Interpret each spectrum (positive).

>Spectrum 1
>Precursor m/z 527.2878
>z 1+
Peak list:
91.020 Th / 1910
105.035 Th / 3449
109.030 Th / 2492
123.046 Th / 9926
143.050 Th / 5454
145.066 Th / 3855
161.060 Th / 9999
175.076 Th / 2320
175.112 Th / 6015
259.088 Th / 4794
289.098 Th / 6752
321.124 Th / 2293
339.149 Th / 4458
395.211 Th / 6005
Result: Best ion formula, uncertain: C28H39N4O6+. This scan alone may not settle the call. (p = 0.68). It comes off at 2248 s.
Fragment ions: 145.066 = C10H9O+; 161.060 = C10H9O2+; 175.076 = C11H11O2+; 175.112 = C12H15O+; 259.088 = C17H11N2O+; 289.098 = C18H13N2O2+; 321.124 = C19H17N2O3+; 395.211 = C27H27N2O+ (CH12N2O5 lost)

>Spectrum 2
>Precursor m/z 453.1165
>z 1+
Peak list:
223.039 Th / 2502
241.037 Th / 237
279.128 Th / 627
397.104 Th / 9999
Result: Best ion formula, uncertain: C22H22NaO9+. This scan alone may not settle the call. Some main peaks are unassigned, so the spectrum may be mixed. It comes off at 2278 s.

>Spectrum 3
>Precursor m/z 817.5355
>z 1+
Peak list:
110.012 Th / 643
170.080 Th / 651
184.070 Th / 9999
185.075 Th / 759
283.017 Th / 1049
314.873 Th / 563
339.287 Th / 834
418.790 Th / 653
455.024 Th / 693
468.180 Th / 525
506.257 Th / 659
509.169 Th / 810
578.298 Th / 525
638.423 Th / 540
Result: Best ion formula, uncertain: C42H78N2O11P+. It comes off at 2397 s.

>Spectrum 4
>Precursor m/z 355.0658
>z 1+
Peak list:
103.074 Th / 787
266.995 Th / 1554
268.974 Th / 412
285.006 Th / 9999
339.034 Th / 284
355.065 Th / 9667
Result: Likely siloxane background ion. (p = 0.95). It comes off at 2478 s.

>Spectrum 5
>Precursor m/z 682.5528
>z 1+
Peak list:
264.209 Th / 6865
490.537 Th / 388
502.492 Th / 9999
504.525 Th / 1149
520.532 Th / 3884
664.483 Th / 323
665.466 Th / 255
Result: Likely inorganic or metal-containing ion. This scan alone may not settle the call. (p = 0.74). It comes off at 2520 s.

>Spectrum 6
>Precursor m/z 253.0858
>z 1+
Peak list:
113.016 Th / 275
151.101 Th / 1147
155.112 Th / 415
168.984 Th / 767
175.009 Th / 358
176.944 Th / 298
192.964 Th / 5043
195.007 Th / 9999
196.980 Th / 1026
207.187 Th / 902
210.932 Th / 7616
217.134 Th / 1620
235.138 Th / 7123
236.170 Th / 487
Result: Best ion formula, uncertain: C16H13O3+. Some main peaks are unassigned, so the spectrum may be mixed. It comes off at 2662 s.

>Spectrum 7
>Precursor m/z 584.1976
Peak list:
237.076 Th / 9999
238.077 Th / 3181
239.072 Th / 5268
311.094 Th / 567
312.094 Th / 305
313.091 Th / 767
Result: Best ion formula, uncertain: C26H34NO14+. This scan alone may not settle the call. (p = 0.75). It comes off at 2888 s.
Fragment ions: 237.076 = C12H13O5+; 313.091 = C14H17O8+

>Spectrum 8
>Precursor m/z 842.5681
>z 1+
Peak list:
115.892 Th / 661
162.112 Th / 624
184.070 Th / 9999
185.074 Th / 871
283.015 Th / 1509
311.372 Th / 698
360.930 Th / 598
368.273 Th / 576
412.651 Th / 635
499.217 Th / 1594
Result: Best ion formula, uncertain: C49H81NO8P+. It comes off at 2963 s.

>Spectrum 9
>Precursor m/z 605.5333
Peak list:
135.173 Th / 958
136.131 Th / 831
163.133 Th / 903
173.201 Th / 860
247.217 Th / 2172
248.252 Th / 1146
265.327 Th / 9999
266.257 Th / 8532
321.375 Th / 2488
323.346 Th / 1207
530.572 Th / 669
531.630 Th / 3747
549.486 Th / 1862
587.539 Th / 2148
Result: Fragments with one fitting formula: 173.201 C10H25N2+, 163.133 C8H19O3+. No confident formula. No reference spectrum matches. It comes off at 2982 s.

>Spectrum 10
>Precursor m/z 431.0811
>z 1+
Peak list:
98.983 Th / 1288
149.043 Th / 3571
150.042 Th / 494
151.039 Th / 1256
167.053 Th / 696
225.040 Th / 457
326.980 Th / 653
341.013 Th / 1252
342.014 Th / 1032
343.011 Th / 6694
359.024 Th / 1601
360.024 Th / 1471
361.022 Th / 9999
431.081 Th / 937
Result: Likely inorganic or metal-containing ion. This scan alone may not settle the call. (p = 0.77). It comes off at 3042 s.

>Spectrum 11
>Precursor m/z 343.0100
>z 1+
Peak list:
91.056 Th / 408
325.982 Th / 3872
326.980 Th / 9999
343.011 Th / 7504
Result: Likely inorganic or metal-containing ion. (p = 0.80). It comes off at 3043 s.

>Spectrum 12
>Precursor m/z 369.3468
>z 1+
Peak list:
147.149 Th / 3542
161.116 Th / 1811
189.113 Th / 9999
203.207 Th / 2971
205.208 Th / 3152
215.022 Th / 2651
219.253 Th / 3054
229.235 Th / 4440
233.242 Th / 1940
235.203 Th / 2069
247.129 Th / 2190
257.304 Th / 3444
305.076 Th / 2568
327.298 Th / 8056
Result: Fragments with one fitting formula: 147.149 C7H19N2O+. No confident formula. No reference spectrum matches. It comes off at 3121 s.

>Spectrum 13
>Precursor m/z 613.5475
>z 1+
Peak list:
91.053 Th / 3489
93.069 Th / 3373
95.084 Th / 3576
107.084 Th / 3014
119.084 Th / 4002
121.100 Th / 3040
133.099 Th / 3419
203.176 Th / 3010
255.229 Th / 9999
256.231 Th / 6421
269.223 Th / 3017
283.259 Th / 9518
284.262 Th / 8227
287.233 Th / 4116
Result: No confident formula. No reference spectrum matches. It comes off at 3147 s.

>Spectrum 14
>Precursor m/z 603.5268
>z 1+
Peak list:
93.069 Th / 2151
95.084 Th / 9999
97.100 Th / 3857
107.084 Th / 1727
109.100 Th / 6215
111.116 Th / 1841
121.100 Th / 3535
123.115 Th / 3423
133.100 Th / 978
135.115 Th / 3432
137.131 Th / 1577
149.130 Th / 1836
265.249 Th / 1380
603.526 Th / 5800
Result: Best ion formula, uncertain: C39H69O4+. What was isolated is the M+2 isotope of that ion. It comes off at 3149 s.

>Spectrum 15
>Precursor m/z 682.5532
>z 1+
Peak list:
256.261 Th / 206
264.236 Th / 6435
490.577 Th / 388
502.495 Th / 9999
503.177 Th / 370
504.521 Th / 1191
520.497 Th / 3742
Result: Likely inorganic or metal-containing ion. This scan alone may not settle the call. (p = 0.78). It comes off at 3152 s.

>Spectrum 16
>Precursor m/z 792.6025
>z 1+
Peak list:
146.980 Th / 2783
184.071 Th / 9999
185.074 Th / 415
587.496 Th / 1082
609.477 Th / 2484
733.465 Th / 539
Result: Best ion formula, uncertain: C43H85NO9P+. What was isolated is the M+2 isotope of that ion. It comes off at 3157 s.

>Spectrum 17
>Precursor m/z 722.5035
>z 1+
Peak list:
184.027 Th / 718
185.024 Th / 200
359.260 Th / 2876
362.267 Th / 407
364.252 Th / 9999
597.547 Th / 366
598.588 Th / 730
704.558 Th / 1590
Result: Tentative formulas, best first: C41H74NO5P2+ (76% of fragment height). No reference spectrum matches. It comes off at 3217 s.

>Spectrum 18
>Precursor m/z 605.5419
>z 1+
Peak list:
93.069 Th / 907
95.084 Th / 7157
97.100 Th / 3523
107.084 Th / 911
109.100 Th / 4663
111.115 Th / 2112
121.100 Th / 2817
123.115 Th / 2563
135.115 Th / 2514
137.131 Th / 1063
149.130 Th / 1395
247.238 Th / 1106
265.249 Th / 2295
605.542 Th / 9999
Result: Best ion formula, uncertain: C39H71O4+. What was isolated is the M+2 isotope of that ion. It comes off at 3285 s.

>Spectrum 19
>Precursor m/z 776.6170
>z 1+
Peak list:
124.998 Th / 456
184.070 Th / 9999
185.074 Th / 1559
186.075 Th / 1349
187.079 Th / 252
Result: Best ion formula, uncertain: C43H87NO8P+. This scan alone may not settle the call. It comes off at 3311 s.

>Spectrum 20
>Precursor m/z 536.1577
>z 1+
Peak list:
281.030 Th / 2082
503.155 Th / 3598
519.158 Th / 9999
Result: Likely siloxane background ion. This scan alone may not settle the call. (p = 0.93). It comes off at 3339 s.

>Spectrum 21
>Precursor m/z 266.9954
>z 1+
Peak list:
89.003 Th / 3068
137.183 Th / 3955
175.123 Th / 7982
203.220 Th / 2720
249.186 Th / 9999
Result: Likely inorganic or metal-containing ion. This scan alone may not settle the call. (p = 0.78). It comes off at 3353 s.

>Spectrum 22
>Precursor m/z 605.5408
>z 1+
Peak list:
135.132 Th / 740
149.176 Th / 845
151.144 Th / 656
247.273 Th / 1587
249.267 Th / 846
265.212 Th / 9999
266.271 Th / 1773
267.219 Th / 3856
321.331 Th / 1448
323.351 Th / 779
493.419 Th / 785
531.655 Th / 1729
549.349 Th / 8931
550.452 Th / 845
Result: Best ion formula, uncertain: C39H71O4+. What was isolated is the M+2 isotope of that ion. It comes off at 3399 s.

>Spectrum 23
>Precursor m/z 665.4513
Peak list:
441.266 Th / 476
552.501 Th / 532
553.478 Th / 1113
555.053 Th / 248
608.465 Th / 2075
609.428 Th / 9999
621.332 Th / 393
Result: Best ion formula, uncertain: C42H64O4P+. What was isolated is the M+2 isotope of that ion. It comes off at 3541 s.

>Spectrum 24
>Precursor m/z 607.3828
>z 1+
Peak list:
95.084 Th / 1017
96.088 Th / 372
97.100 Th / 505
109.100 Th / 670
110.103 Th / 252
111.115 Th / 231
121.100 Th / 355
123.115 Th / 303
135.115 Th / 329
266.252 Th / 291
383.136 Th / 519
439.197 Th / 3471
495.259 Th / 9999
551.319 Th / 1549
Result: Mass differences fit C4H8 to 551.319. Tentative formulas, best first: C34H55O9+ (45% of fragment height). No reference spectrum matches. It comes off at 3547 s.

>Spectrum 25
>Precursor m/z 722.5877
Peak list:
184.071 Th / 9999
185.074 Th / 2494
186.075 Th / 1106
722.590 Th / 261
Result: Best ion formula, uncertain: C40H83NO7P+. What was isolated is the M+2 isotope of that ion. It comes off at 3589 s.

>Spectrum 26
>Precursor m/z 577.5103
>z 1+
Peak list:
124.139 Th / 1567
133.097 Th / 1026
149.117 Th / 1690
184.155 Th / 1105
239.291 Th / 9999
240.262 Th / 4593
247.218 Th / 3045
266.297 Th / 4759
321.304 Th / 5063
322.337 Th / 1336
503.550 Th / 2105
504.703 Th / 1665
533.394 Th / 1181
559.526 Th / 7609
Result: Fragments with one fitting formula: 149.117 C7H17O3+, 133.097 C5H13N2O2+. No confident formula. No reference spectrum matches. It comes off at 3680 s.

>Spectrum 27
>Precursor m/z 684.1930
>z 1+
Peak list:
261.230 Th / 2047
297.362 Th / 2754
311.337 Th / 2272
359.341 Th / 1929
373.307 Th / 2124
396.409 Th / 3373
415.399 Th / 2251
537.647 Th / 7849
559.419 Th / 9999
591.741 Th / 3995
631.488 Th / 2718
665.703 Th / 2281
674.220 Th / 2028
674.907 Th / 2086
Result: Likely siloxane background ion. This scan alone may not settle the call. (p = 0.93). It comes off at 3681 s.

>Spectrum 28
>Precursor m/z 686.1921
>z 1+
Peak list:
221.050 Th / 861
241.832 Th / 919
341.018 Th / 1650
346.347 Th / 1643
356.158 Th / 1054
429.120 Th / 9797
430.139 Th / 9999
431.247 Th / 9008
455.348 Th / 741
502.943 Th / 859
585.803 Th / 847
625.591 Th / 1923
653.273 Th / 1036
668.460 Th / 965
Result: Best ion formula, uncertain: C29H36NO18+. This scan alone may not settle the call. (p = 0.80). It comes off at 3683 s.
Fragment ions: 356.158 = C28H20+•; 429.120 = C22H21O9+; 430.139 = C26H22O6+•

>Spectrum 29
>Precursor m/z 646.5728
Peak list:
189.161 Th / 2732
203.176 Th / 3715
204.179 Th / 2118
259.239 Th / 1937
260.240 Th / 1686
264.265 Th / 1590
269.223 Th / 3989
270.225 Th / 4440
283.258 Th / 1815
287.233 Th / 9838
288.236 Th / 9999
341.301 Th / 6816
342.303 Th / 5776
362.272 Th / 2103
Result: No confident formula. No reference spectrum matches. It comes off at 3722 s.

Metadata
Source: Homo sapiens
Instrument: LTQ Orbitrap Velos
Run details: strain: Calu-3; extract: MPLEx chloroform/methanol, organic phase (lipids); material: cultured lung cells, lipid extract; method: lipidomics LC-MS/MS, positive mode, C18 column, LTQ Orbitrap Velos; treatment: pandemic H1N1 influenza virus (Cal04); time: 12 h
Title: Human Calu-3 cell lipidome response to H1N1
Keywords: omics, lipidomics, H7N9
